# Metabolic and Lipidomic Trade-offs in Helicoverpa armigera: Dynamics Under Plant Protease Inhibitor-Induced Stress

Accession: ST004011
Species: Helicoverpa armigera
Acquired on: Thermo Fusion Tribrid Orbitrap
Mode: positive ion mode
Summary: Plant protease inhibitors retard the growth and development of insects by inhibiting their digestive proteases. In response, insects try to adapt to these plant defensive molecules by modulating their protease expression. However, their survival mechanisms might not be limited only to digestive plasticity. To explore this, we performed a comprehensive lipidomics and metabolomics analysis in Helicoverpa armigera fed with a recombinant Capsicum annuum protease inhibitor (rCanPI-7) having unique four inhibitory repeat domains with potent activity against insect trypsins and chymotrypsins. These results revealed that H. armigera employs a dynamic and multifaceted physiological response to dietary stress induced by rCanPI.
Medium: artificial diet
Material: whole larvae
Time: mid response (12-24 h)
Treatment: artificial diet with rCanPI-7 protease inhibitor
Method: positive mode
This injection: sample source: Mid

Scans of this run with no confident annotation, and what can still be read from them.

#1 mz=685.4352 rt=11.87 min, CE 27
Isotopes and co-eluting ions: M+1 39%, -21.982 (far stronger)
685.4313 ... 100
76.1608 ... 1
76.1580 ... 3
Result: Best ion formula, uncertain: C42H63NaO4P+. Another ion of the same compound would help confirm this.

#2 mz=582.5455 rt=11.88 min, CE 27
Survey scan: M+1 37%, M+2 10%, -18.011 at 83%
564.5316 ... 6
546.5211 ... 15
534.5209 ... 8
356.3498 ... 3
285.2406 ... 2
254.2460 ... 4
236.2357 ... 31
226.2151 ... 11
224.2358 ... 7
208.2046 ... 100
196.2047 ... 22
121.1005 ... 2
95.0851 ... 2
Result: A weak lead: Cer 36:1;O3, C36H71NO4, [M+H]+.
Assigned peaks: 196.2047 C13H26N+; 208.2046 C14H26N+; 224.2358 C15H30N+; 226.2151 C14H28NO+; 236.2357 C16H30N+; 534.5209 C35H68NO2+ loss of CH4O2; 546.5211 C36H68NO2+ loss of 2 H2O; 564.5316 C36H70NO3+ loss of H2O

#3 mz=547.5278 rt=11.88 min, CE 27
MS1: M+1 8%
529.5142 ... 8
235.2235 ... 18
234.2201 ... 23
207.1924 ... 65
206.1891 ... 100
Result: A weak lead: Cer 36:2;O2, C36H69NO3, [M+H-H2O]+. What was isolated is the M+1 isotope of that ion.

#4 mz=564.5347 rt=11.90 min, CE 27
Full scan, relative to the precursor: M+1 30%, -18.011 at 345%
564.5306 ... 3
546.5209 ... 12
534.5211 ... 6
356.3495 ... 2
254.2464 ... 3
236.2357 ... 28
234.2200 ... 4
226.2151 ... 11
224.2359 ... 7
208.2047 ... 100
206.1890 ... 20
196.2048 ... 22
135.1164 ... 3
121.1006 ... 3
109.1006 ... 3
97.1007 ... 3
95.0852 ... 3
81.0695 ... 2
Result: Likely the lipid Cer 36:2;O2 (C36H69NO3, [M+H]+).
Assigned peaks: 196.2048 C13H26N+; 206.1890 C14H24N+; 208.2047 C14H26N+; 224.2359 C15H30N+; 226.2151 C14H28NO+; 236.2357 C16H30N+; 534.5211 C35H68NO2+ loss of CH2O; 546.5209 C36H68NO2+ loss of H2O; 564.5306 precursor

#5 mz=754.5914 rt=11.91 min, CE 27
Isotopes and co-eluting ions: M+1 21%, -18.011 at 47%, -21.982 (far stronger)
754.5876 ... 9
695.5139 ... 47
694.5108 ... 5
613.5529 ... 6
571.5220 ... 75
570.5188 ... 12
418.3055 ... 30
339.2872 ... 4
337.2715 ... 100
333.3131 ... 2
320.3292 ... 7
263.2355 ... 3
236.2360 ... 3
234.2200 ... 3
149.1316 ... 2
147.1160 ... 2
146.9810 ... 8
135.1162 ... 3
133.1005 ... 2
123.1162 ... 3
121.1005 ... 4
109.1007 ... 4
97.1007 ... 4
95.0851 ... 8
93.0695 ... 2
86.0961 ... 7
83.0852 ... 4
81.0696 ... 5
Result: Likely the lipid SM 36:1;O2 (C41H83N2O6P, [M+Na]+). What was isolated is the M+1 isotope of that ion.

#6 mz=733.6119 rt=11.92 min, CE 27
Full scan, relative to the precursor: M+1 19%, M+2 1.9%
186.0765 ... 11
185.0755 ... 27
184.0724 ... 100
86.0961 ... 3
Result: Best ion formula, uncertain: C41H84N2O6P+. Likely class: Sphingolipids. What was isolated is the M+2 isotope of that ion.

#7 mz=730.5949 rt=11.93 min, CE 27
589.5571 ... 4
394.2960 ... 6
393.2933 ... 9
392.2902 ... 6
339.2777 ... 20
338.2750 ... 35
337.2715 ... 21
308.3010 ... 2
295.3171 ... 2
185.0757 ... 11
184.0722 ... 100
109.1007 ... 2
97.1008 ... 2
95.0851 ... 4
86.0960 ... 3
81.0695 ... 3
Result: Likely the lipid SM 36:2;O2 (C41H81N2O6P, [M+H]+). What was isolated is the M+1 isotope of that ion. The spectrum may be mixed.

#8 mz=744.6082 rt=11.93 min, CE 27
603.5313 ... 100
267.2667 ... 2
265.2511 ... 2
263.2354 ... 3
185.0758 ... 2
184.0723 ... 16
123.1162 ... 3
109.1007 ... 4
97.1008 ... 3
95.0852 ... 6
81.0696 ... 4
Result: Composition C42H84N2O6P+; not identified further. What was isolated is the M+1 isotope of that ion. The spectrum may be mixed.

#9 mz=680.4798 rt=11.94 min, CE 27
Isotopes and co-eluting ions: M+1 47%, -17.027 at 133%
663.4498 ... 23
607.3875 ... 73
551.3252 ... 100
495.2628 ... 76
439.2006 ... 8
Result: Likely Tris(2,4-di-tert-butylphenyl)phosphate, CC(C)(C)c1ccc(OP(=O)(Oc2ccc(C(C)(C)C)cc2C(C)(C)C)Oc2ccc(C(C)(C)C)cc2C(C)(C)C)c(C(C)(C)C)c1 or a close isomer (C42H63O4P, [M+NH4]+).
Assigned peaks: 439.2006 C26H32O4P+; 495.2628 C30H40O4P+ loss of C12H27N; 551.3252 C34H48O4P+ loss of C8H19N; 607.3875 C38H56O4P+ loss of C4H11N; 663.4498 C42H64O4P+ loss of NH3
Possible structures for C42H63O4P [M+NH4]+ (probability): 35% Tris(2,4-di-tert-butylphenyl)phosphate, CC(C)(C)c1ccc(OP(=O)(Oc2ccc(C(C)(C)C)cc2C(C)(C)C)Oc2ccc(C(C)(C)C)cc2C(C)(C)C)c(C(C)(C)C)c1; 4% tris(3,5-ditert-butylphenyl) phosphate, CC(C)(C)c1cc(OP(=O)(Oc2cc(C(C)(C)C)cc(C(C)(C)C)c2)Oc2cc(C(C)(C)C)cc(C(C)(C)C)c2)cc(C(C)(C)C)c1; 61% none of these

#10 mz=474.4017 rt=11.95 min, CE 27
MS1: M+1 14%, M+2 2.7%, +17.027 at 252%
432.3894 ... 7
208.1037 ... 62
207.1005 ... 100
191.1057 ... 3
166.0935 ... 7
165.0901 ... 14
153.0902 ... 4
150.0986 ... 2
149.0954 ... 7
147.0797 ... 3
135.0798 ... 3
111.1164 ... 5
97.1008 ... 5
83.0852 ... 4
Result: [M+H]+ of C31H52O3; a weak lead is alpha-TOCHOPHERYL ACETATE, CC(=O)Oc1c(C)c(C)c2c(c1C)CCC(C)(CCCC(C)CCCC(C)CCCC(C)C)O2 or something close to it. Likely class: Prenol lipids. What was isolated is the M+1 isotope of that ion.

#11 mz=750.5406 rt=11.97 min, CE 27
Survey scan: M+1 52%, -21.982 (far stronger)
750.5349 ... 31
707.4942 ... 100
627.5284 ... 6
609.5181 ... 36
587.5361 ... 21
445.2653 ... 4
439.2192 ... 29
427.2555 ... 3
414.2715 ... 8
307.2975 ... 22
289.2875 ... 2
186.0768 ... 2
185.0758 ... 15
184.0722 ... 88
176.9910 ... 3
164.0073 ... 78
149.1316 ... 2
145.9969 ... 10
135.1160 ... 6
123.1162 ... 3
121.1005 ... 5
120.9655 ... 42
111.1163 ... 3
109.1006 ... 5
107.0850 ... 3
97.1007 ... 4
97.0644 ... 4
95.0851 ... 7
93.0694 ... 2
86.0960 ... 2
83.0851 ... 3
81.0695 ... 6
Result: Best ion formula, uncertain: C41H78NNaO7P+. Likely class: Glycerophospholipids. A better scan would help confirm this.
Assigned peaks: 81.0695 C6H9+; 95.0851 C7H11+; 97.1007 C7H13+; 109.1006 C8H13+; 121.1005 C9H13+; 135.1160 C10H15+; 145.9969 C2H6NNaO3P+; 164.0073 C2H8NNaO4P+; 439.2192 C21H37NaO6P+; 609.5181 C39H70NaO3+ loss of C2H8NO4P; 627.5284 C39H72NaO4+ loss of C2H6NO3P; 707.4942 C39H73NaO7P+ loss of C2H5N; 750.5349 precursor

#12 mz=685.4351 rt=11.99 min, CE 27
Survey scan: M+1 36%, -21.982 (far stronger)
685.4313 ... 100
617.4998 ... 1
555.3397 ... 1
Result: Best ion formula, uncertain: C42H63NaO4P+. Another ion of the same compound would help confirm this.

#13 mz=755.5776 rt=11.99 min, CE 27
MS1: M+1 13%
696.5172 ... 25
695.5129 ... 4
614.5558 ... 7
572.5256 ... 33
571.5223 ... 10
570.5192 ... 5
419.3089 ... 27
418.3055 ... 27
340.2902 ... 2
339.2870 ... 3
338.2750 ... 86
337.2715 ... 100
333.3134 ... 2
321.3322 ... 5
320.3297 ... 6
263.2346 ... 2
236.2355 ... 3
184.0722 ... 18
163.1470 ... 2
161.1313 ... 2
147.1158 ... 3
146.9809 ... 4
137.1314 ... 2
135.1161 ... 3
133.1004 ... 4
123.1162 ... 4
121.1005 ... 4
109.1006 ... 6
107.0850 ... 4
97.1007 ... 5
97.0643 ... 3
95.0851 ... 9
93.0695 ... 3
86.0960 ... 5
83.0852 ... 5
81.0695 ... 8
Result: Best ion formula, uncertain: C43H81NO7P+. What was isolated is the M+1 isotope of that ion.

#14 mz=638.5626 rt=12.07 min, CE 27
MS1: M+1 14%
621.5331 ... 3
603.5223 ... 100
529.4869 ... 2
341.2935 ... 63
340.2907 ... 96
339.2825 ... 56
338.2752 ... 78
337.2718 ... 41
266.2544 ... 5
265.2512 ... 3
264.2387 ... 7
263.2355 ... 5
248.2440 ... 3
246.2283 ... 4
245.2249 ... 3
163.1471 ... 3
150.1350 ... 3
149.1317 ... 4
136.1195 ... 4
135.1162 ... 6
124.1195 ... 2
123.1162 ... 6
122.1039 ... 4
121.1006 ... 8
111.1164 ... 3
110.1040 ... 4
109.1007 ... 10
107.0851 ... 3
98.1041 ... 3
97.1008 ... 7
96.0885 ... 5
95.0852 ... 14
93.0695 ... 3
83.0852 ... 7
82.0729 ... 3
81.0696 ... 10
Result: Best ion formula, uncertain: C39H74NO5+. What was isolated is the M+2 isotope of that ion.

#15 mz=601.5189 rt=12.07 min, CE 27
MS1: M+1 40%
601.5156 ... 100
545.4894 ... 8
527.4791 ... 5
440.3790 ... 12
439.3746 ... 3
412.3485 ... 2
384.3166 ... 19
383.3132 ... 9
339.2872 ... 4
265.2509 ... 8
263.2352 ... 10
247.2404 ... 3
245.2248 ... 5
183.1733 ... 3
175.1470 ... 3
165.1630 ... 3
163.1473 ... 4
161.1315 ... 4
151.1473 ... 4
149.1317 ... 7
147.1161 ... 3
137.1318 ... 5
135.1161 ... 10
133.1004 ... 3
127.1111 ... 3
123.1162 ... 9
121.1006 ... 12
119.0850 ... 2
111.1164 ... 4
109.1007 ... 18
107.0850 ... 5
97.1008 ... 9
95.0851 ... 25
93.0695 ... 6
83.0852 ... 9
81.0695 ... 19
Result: C39H69O4+; most likely C39H70O5 as [M+H-H2O]+. No structure assigned.
Assigned peaks: 81.0695 C6H9+; 83.0852 C6H11+; 93.0695 C7H9+; 95.0851 C7H11+; 97.1008 C7H13+; 107.0850 C8H11+; 109.1007 C8H13+; 111.1164 C8H15+; 119.0850 C9H11+; 121.1006 C9H13+; 123.1162 C9H15+; 127.1111 C8H15O+; 133.1004 C10H13+; 135.1161 C10H15+; 137.1318 C10H17+; 147.1161 C11H15+; 149.1317 C11H17+; 151.1473 C11H19+; 161.1315 C12H17+; 163.1473 C12H19+; 165.1630 C12H21+; 175.1470 C13H19+; 183.1733 C12H23O+; 245.2248 C18H29+; 247.2404 C18H31+; 263.2352 C18H31O+; 265.2509 C18H33O+; 339.2872 C21H39O3+; 383.3132 C23H43O4+; 439.3746 C27H51O4+ loss of C12H18; 527.4791 C36H63O2+ loss of C3H6O2; 545.4894 C36H65O3+ loss of C3H4O; 601.5156 precursor
